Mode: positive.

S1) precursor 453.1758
109.0651 102 C7H9O+
185.0961 89 C13H13O+
213.0909 95 C14H13O2+
227.1067 140 C15H15O2+
229.0868 93 C14H13O3+
241.1225 92 C16H17O2+
255.1014 117
269.1169 129
273.1122 111 C16H17O4+
283.0970 147
283.1332 95 C18H19O3+
287.1278 95 C17H19O4+
297.1127 121
301.1079 135 C17H17O5+
315.1228 191 C18H19O5+
325.1068 88
329.1017 114
329.1384 128 C19H21O5+
343.1182 154 C19H19O6+
347.1127 89 C18H19O7+
357.1332 148 C20H21O6+ (C2H8O4 lost)
361.1292 174 C19H21O7+ (C3H8O3 lost)
375.1425 196
393.1546 112 C20H25O8+ (C2H4O2 lost)
403.1420 107
421.1497 205 C21H25O9+ (CH4O lost)
435.1622 130
453.1793 999 C22H29O10+ (precursor)
Assignment: C22H29O10+; most likely C22H28O10 as [M+H]+. No structure assigned. Observed at 6.4 min.

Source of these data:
Source given for the study: dissolved organic matter
Mass spectrometer: Q Exactive Plus
Preparation in this study: Solid-phase extraction (PPL) of DOM; LC-MS/MS on Q Exactive Plus, positive mode, MS2 acquisition.
Material: dissolved organic matter, PPL extract
Dataset: NIOZ data for DOM interlaboratory study
Repository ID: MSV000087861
